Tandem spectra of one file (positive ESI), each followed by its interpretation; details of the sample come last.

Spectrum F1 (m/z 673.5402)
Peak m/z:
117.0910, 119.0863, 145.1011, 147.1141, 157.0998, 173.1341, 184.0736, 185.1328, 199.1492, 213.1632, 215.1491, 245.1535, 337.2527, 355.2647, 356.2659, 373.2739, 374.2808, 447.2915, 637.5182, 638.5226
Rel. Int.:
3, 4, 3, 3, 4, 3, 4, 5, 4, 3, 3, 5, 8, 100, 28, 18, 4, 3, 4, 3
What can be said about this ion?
Peaks explained: 373.2739 C24H37O3+, 355.2647 C24H35O2+. [M+H]+ of C42H72O6; probably CCCCCCCCC=CCCCCCCCC(=O)OC1CCC2(C)C(C1)CC(O)C1C2CC(O)C2(C)C(C(C)CCC(=O)O)CCC12 or a near isomer. Likely class: Steroids and steroid derivatives. Retention time: 531 s.
Candidates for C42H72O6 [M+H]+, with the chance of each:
CCCCCCCCC=CCCCCCCCC(=O)OC1CCC2(C)C(C1)CC(O)C1C2CC(O)C2(C)C(C(C)CCC(=O)O)CCC12 11%
not listed 89%

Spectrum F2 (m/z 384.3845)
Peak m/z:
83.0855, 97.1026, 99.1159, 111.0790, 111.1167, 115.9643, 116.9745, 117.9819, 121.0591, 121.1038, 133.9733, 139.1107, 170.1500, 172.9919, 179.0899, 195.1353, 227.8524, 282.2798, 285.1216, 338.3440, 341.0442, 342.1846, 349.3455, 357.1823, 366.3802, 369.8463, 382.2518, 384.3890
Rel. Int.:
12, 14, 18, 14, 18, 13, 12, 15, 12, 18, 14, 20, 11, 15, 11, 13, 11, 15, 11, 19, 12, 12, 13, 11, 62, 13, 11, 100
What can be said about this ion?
Mass differences fit H2O + NH3 to 349.3455. Small ions: 111.1167 C8H15+, 83.0855 C6H11+. Formula: undetermined. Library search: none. Retention time: 530 s.

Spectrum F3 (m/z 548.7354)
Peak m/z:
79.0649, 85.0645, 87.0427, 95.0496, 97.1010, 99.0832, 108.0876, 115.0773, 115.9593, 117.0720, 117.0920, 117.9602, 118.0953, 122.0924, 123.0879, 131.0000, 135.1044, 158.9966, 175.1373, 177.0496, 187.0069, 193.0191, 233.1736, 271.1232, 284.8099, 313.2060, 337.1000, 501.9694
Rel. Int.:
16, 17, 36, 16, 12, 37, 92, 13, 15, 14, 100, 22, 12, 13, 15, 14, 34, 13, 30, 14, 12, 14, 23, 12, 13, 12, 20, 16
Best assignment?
Small ions: 97.1010 C7H13+, 95.0496 C6H7O+. Formula: undetermined. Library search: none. Retention time: 535 s.

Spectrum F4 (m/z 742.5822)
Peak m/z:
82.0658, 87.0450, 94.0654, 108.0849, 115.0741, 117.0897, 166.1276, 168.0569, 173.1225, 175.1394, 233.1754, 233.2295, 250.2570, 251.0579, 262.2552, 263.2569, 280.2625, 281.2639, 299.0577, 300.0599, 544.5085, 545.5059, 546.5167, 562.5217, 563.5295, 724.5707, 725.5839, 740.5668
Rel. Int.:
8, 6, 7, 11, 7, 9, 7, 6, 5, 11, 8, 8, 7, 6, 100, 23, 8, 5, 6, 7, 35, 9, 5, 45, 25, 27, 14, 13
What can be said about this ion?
Mass differences fit H2O to 724.5707. Composition C42H80NO9+; not identified further. A better scan would help confirm this. Retention time: 531 s.

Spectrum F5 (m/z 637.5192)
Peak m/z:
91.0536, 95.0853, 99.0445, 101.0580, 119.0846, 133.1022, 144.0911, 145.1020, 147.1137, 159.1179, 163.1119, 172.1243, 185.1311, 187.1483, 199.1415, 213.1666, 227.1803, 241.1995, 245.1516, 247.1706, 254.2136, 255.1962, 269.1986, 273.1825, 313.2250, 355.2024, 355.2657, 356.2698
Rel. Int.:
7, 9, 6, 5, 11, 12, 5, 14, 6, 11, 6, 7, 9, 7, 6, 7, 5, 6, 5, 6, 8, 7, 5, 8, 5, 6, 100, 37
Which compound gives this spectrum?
Tentative composition C42H69O4+. A better scan would help confirm this. Retention time: 532 s.

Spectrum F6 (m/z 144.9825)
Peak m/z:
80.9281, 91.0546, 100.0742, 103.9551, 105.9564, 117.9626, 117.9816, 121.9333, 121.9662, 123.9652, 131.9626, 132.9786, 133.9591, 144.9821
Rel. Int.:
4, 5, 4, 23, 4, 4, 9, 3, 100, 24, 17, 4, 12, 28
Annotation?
Likely inorganic or metal-containing ion. Retention time: 529 s.

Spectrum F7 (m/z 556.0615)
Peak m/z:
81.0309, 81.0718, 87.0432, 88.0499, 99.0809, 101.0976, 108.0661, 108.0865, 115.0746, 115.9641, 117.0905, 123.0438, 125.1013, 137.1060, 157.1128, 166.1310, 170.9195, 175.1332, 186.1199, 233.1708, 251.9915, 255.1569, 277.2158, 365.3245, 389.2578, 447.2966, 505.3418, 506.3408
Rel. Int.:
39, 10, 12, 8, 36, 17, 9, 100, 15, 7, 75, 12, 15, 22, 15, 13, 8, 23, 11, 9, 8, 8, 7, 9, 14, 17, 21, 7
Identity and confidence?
Small ions: 108.0661 C3H10NO3+, 99.0809 C6H11O+. Formula: undetermined. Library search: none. Retention time: 535 s.

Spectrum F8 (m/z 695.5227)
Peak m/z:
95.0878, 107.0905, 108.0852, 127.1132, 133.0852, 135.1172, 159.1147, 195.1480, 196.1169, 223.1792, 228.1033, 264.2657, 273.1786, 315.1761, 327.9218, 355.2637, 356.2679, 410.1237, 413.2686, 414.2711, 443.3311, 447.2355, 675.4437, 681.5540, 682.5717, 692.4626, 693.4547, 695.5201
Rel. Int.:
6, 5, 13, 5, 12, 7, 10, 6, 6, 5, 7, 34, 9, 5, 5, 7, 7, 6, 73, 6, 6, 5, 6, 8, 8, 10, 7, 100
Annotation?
[M+Na]+ of C42H72O6; a weak lead is CCCCCCCCC=CCCCCCCCC(=O)OC1CCC2(C)C(C1)CC(O)C1C2CC(O)C2(C)C(C(C)CCC(=O)O)CCC12 or something close to it. Likely class: Steroids and steroid derivatives. Another ion of the same compound would help confirm this. Retention time: 531 s.

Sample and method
Organism: Homo sapiens
Mass spectrometer: maXis
Study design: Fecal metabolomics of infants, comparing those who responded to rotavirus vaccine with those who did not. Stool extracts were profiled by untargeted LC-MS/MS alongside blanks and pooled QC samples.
Treatment: antibiotic use: <6 months
Extract: 90% ethanol
Cesarean delivery: No
Material: stool
Clinical group: rotavirus vaccine responder
Project: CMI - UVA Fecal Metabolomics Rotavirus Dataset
Keywords: CMI, GNPS, Fecal, Metabolomics
